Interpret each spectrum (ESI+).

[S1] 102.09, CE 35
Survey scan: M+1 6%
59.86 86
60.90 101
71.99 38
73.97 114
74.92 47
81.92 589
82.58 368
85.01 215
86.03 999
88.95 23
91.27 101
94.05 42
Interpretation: Ion formula probably C5H12NO+. The call may need more than this one scan. tR 10.6 min.

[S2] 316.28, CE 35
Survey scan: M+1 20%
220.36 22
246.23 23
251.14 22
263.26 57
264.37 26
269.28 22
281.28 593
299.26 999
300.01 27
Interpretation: Ion formula probably C18H38NO3+. The call may need more than this one scan. tR 10.7 min.

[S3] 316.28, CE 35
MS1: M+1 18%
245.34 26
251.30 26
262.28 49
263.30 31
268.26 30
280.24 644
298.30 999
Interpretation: Ion formula probably C18H38NO3+. The call may need more than this one scan. tR 10.7 min.

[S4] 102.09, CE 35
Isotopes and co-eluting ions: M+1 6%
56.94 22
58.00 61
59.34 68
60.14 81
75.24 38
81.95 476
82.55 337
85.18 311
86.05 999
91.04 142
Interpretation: Ion formula probably C5H12NO+. The call may need more than this one scan. tR 10.7 min.

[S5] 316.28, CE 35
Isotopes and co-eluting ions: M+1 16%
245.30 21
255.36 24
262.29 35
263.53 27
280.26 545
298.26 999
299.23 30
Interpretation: Ion formula probably C18H38NO3+. The call may need more than this one scan. tR 10.7 min.

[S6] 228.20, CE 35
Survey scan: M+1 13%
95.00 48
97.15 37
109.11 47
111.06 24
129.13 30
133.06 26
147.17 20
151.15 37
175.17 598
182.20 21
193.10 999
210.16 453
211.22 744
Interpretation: Ion formula probably C13H26NO2+. The call may need more than this one scan. tR 10.8 min.

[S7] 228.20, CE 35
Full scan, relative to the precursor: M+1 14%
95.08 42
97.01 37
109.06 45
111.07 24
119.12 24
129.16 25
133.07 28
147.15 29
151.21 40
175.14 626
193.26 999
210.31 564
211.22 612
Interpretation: Ion formula probably C13H26NO2+. The call may need more than this one scan. tR 10.8 min.

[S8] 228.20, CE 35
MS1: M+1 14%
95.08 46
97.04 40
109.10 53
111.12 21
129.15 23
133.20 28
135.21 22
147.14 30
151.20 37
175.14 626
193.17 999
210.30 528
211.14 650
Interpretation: Ion formula probably C13H26NO2+. The call may need more than this one scan. tR 10.8 min.

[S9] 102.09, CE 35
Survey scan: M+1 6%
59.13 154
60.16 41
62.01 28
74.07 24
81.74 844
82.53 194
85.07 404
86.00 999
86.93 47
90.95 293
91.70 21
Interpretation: Ion formula probably C5H12NO+. The call may need more than this one scan. tR 10.8 min.

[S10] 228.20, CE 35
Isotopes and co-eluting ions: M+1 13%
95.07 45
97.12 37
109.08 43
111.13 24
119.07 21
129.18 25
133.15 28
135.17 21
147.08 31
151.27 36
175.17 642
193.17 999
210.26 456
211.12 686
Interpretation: Ion formula probably C13H26NO2+. The call may need more than this one scan. tR 10.9 min.

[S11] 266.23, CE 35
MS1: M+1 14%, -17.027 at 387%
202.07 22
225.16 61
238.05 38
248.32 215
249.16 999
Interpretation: Ion formula probably C13H32NO4+. The call may need more than this one scan. tR 10.9 min.

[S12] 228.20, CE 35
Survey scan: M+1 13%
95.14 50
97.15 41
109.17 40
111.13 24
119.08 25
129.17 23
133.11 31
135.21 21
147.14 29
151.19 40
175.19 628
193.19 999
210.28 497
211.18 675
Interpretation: Ion formula probably C13H26NO2+. The call may need more than this one scan. tR 10.9 min.

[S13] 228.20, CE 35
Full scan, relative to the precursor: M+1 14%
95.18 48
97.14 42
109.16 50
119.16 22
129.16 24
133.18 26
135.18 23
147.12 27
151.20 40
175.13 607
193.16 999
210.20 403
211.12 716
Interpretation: Ion formula probably C13H26NO2+. The call may need more than this one scan. tR 10.9 min.

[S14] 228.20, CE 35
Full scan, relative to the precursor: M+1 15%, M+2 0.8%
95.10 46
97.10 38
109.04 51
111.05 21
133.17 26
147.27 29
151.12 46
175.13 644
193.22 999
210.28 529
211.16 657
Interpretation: Ion formula probably C13H26NO2+. The call may need more than this one scan. tR 10.9 min.

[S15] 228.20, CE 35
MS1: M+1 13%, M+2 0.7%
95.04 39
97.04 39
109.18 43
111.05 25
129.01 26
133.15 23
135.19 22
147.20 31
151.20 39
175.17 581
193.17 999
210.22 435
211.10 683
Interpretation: Ion formula probably C13H26NO2+. The call may need more than this one scan. tR 11.0 min.

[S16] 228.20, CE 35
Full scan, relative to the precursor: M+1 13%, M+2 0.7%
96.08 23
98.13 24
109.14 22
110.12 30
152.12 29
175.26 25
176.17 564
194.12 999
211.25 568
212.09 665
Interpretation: Ion formula probably C13H26NO2+. The call may need more than this one scan. tR 11.0 min.

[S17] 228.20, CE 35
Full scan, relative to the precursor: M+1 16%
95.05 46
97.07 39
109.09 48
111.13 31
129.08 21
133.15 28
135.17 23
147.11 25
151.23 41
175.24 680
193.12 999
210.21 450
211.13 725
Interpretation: Ion formula probably C13H26NO2+. The call may need more than this one scan. tR 11.0 min.

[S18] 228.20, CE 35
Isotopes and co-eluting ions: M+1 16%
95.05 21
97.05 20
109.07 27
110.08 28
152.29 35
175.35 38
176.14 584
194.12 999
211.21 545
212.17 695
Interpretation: Ion formula probably C13H26NO2+. The call may need more than this one scan. tR 11.0 min.

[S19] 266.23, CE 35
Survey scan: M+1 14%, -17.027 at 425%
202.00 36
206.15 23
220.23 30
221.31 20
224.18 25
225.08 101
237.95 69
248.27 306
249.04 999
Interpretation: Ion formula probably C13H32NO4+. The call may need more than this one scan. tR 11.0 min.

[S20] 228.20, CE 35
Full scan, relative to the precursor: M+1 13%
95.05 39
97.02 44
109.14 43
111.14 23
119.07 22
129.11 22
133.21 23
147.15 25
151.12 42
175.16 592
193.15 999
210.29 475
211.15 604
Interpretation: Ion formula probably C13H26NO2+. The call may need more than this one scan. tR 11.1 min.

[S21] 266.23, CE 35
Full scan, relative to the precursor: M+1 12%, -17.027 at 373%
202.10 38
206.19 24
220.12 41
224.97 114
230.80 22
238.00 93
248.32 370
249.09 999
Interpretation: Ion formula probably C13H32NO4+. The call may need more than this one scan. tR 11.1 min.

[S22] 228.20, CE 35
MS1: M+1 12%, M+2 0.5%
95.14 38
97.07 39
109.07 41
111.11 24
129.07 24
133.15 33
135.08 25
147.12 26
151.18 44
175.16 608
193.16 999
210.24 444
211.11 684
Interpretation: Ion formula probably C13H26NO2+. The call may need more than this one scan. tR 11.1 min.

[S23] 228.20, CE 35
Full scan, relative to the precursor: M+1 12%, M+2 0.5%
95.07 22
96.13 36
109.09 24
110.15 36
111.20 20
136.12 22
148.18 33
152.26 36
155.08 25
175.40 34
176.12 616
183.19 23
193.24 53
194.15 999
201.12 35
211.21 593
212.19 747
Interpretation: Ion formula probably C13H26NO2+. The call may need more than this one scan. tR 11.1 min.

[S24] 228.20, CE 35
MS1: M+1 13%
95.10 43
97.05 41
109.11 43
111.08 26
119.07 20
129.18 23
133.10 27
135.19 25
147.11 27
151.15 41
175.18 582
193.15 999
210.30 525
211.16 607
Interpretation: Ion formula probably C13H26NO2+. The call may need more than this one scan. tR 11.1 min.

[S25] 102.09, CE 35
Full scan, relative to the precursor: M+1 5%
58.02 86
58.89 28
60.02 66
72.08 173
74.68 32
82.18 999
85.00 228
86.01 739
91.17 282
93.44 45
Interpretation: Ion formula probably C5H12NO+. The call may need more than this one scan. tR 11.1 min.
